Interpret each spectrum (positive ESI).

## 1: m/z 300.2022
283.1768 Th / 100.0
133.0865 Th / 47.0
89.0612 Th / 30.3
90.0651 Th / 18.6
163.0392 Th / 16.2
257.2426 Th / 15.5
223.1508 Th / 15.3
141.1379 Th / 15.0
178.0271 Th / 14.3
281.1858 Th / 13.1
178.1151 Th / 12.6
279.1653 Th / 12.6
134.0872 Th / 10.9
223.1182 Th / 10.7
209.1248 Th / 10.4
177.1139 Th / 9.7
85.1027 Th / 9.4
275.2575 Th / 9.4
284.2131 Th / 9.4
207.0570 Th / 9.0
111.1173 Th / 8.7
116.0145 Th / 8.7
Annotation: Ion formula probably C12H30NO7+. This ion alone may not settle the call. RT = 62 s

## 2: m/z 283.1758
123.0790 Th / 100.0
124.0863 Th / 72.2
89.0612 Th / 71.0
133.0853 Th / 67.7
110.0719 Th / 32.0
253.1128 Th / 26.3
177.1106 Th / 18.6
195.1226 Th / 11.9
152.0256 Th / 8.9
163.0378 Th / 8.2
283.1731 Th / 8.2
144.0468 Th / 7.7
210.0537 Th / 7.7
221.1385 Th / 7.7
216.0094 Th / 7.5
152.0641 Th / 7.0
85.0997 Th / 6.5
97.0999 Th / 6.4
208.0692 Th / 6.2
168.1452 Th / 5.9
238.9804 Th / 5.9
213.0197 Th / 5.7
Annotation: [M+H]+ of C12H26O7; best candidate, uncertain: Hexaethylene glycol, OCCOCCOCCOCCOCCOCCO. RT = 62 s

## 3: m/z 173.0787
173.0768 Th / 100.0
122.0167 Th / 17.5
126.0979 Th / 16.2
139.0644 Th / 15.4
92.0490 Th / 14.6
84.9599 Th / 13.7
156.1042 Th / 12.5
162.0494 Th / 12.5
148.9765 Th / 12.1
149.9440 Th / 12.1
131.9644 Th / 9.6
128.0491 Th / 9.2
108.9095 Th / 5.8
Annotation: Ion formula probably C6H14NaO4+. This ion alone may not settle the call. RT = 64 s

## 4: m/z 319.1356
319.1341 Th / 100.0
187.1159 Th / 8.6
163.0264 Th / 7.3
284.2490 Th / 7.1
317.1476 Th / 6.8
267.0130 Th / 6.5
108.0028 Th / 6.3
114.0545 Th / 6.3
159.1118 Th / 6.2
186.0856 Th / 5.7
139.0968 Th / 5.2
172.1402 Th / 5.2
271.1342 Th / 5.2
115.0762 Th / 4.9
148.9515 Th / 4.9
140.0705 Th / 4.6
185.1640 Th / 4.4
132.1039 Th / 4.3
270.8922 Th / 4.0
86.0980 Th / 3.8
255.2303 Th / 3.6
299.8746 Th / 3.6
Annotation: Precursor loses CH4S to 271.1342. Small ions: 115.0762 C6H11O2+, 114.0545 C5H8NO2+. Formula: undetermined. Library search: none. RT = 65 s

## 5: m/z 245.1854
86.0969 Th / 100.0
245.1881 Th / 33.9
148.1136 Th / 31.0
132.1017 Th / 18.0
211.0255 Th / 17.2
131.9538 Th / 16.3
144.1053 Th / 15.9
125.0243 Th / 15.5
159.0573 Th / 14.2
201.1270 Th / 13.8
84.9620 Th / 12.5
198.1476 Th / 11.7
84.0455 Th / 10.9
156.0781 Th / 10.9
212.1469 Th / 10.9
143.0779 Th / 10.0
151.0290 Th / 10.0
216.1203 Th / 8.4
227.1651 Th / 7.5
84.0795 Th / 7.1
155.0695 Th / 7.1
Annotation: Likely formula C12H24N2O3 ([M+H]+, ion C12H25N2O3+). Likely class: Carboxylic acids and derivatives. (p = 0.88). RT = 68 s.
Annotated peaks: 245.1881 C12H25N2O3+ (precursor); 198.1476 C11H20NO2+ (CH5NO lost); 132.1017 C6H14NO2+ (C6H11NO lost); 125.0243 C6H5O3+ (C6H20N2 lost); 86.0969 C5H12N+ (C7H13NO3 lost); 84.0795 C5H10N+ (C7H15NO3 lost); 84.0455 C4H6NO+ (C8H19NO2 lost)
Candidates for C12H24N2O3 [M+H]+, with the chance of each: Leucylleucine, CC(C)CC(N)C(=O)NC(CC(C)C)C(=O)O: 13%; H-Leu-Ile-OH, CCC(C)C(NC(=O)C(N)CC(C)C)C(=O)O: 5%; other: 82%

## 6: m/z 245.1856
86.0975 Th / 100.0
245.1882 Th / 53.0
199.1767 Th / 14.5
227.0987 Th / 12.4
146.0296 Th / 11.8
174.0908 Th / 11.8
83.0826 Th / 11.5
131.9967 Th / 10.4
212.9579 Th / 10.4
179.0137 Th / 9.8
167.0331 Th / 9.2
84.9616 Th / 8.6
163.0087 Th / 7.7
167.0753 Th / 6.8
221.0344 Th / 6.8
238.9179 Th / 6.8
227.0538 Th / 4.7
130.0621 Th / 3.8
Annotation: Small ions: 86.0975 C5H12N+. Often a marker: 86.0975 (leucine or isoleucine immonium); isomers are possible. Candidate ion formulas, none certain: C12H25N2O3+, score 0.12. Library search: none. RT = 69 s

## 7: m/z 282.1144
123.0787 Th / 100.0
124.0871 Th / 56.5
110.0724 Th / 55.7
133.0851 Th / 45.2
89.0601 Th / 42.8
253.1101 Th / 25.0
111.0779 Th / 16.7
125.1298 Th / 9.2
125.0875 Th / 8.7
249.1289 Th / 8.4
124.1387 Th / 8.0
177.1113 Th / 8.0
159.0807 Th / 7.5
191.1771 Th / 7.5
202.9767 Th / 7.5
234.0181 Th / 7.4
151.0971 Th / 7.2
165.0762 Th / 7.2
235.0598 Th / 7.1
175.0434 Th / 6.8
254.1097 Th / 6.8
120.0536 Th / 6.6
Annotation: Small ions: 89.0601 C4H9O2+. Often a marker: 89.0601 (polyethylene glycol unit); isomers are possible. Formula: undetermined. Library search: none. RT = 70 s

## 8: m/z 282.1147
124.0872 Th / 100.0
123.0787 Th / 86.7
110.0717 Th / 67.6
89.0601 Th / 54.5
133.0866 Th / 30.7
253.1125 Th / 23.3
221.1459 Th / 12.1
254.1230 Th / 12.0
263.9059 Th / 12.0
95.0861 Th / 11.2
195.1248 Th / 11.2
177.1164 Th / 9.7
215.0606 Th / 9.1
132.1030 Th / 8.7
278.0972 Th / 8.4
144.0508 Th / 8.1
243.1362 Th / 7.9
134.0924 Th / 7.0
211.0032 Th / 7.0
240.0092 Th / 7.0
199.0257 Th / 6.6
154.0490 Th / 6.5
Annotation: Small ions: 132.1030 C6H14NO2+, 95.0861 C7H11+, 89.0601 C4H9O2+. Often a marker: 89.0601 (polyethylene glycol unit); isomers are possible. Formula: undetermined. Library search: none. RT = 71 s

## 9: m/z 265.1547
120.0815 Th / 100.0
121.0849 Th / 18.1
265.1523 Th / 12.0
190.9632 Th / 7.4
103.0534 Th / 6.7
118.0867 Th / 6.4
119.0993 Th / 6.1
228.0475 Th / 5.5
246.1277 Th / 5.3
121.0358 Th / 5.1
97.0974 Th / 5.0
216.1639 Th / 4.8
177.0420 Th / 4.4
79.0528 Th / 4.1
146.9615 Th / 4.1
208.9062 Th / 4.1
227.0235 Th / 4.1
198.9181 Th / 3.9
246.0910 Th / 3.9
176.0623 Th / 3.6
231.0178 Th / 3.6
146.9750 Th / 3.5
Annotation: Likely formula C14H20N2O3 ([M+H]+, ion C14H21N2O3+). This scan alone may not settle the call. (p = 0.91). RT = 73 s.
Annotated peaks: 265.1523 C14H21N2O3+ (precursor); 120.0815 C8H10N+ (C6H11NO3 lost); 118.0867 C5H12NO2+ (C9H9NO lost); 103.0534 C8H7+ (C6H14N2O3 lost)

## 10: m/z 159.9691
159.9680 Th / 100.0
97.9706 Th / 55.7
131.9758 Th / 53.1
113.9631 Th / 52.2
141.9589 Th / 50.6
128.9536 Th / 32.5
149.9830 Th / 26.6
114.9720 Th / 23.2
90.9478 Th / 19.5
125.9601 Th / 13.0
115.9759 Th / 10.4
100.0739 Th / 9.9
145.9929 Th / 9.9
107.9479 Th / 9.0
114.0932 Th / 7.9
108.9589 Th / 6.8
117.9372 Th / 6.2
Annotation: Likely inorganic or metal-containing ion. (p = 0.80). RT = 77 s

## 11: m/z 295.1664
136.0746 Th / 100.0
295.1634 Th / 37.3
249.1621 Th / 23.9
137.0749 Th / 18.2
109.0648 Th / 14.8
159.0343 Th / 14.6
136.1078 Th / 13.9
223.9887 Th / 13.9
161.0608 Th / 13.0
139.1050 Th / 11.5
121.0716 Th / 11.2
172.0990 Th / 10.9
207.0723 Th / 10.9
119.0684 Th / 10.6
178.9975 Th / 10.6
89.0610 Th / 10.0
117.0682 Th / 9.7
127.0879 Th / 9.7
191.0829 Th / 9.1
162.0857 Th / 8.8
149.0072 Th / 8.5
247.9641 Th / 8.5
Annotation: Ion formula probably C15H23N2O4+. RT = 85 s

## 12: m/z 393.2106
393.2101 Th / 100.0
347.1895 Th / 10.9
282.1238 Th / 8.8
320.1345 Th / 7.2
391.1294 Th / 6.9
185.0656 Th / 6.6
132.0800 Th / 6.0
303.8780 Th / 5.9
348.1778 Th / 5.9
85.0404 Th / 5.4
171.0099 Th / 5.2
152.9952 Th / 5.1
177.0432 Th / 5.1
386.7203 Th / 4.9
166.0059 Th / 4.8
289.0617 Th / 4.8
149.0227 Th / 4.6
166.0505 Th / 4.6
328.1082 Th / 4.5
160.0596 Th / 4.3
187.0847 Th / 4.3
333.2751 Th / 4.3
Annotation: Ion formula probably C16H34NaO9+. This ion alone may not settle the call. RT = 85 s

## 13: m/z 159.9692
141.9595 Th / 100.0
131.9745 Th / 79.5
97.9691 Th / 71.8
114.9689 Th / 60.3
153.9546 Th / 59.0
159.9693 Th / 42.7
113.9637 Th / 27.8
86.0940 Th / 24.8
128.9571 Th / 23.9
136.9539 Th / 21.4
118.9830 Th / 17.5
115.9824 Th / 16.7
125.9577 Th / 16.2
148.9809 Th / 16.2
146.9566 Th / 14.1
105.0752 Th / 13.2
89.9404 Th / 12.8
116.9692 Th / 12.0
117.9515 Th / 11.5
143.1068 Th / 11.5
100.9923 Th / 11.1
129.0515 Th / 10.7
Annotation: Ion formula probably C4H2NO4S+. RT = 86 s

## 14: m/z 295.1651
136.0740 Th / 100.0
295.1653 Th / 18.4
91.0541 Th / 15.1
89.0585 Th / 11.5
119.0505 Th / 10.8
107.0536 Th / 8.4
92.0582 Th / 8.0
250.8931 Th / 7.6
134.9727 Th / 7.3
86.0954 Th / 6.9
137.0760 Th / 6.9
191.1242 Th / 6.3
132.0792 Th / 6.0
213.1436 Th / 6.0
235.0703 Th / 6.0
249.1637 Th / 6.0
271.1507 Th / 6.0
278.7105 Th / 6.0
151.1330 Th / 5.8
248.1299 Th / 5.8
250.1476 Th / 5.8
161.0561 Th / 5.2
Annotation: Tentatively H-Tyr-Leu-OH, CC(C)CC(NC(=O)C(N)Cc1ccc(O)cc1)C(=O)O or a related isomer (C15H22N2O4, [M+H]+). Likely class: Carboxylic acids and derivatives. (p = 0.58). RT = 86 s.
Annotated peaks: 295.1653 C15H23N2O4+ (precursor); 248.1299 C14H18NO3+ (CH5NO lost); 161.0561 C5H9N2O4+ (C10H14 lost); 91.0541 C7H7+; 86.0954 C5H12N+

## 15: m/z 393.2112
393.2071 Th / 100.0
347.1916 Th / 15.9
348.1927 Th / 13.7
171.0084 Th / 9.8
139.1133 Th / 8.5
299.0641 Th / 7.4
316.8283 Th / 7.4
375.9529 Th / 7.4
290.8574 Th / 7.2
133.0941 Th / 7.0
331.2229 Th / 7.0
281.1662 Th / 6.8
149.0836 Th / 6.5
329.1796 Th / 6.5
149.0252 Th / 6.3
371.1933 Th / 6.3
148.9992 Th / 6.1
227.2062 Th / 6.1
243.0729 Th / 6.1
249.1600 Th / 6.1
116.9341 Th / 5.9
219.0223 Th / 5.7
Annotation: Ion formula probably C16H34NaO9+. This ion alone may not settle the call. RT = 86 s

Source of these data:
Organism or sample type: Homo sapiens
Acquired on: maXis
Preparation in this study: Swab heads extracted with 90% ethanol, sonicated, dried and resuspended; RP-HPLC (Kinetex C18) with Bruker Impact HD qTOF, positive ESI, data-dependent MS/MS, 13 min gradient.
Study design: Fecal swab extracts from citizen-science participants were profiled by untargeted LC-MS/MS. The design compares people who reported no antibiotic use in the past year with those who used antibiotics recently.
Extract: 90% ethanol
Material: feces (swab extract)
Method: RP C18 LC-MS/MS positive, maXis qTOF
Dataset: AMG 500 antibiotics 09222016
